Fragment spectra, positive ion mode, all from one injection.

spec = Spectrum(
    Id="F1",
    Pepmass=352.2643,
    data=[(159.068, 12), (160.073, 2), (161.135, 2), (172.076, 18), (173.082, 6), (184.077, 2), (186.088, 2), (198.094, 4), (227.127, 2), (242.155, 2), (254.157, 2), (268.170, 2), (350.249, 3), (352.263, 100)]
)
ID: Ion formula probably C24H34NO+. This scan alone may not settle the call. RT 467 s.
Peak formulas, by exact mass: 172.076 C11H10NO+; 242.155 C16H20NO+; 268.170 C18H22NO+; 352.263 precursor
Candidates for C24H33NO [M+H]+, with the chance of each: 2-pentadeca-6,9-dienyl-1H-quinolin-4-one, CCCCCC=CCC=CCCCCCc1cc(=O)c2ccccc2[nH]1 (29%); 2-[(E)-dodec-1-enyl]-1-prop-2-enylquinolin-4-one, C=CCn1c(C=CCCCCCCCCCC)cc(=O)c2ccccc21 (6%); 1-methyl-2-[(5Z,8Z)-tetradeca-5,8-dienyl]quinolin-4-one, CCCCCC=CCC=CCCCCc1cc(=O)c2ccccc2n1C (5%); 1-methyl-2-[(1E,3E)-tetradeca-1,3-dienyl]quinolin-4-one, CCCCCCCCCCC=CC=Cc1cc(=O)c2ccccc2n1C (4%); other (56%)

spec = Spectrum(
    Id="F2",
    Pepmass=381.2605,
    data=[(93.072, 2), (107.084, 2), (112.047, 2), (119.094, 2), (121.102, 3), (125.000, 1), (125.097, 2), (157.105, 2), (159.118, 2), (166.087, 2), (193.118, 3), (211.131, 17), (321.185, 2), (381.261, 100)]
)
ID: Ion formula probably C20H38NaO5+. This scan alone may not settle the call. RT 469 s.
Peak formulas, by exact mass: 121.102 C9H13+; 381.261 precursor

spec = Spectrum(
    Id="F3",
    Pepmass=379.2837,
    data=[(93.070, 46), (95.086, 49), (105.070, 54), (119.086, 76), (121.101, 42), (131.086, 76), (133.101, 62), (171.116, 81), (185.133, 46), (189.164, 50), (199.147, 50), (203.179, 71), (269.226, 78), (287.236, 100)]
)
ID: Probably MG 20:4, C23H38O4, as [M+H]+. RT 476 s.
Peak formulas, by exact mass: 93.070 C7H9+; 95.086 C7H11+; 105.070 C8H9+; 119.086 C9H11+; 121.101 C9H13+; 131.086 C10H11+; 133.101 C10H13+; 171.116 C13H15+; 185.133 C14H17+; 189.164 C14H21+; 199.147 C15H19+; 203.179 C15H23+; 269.226 C20H29+; 287.236 C20H31O+

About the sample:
Source: Pseudomonas aeruginosa
Instrument: impact
Preparation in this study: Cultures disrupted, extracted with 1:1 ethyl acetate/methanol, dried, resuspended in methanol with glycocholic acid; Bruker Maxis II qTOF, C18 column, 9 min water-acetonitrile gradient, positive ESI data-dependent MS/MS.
This injection: setting: static 24-well plate, 37 C; time: 72 h; medium: ASMDM artificial sputum medium; porcine gastric mucin % w/v: 1; strain: PAO1
Dataset: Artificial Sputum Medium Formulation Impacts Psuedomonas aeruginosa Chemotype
Tags: artificial sputum medium, ASM, Biofilm
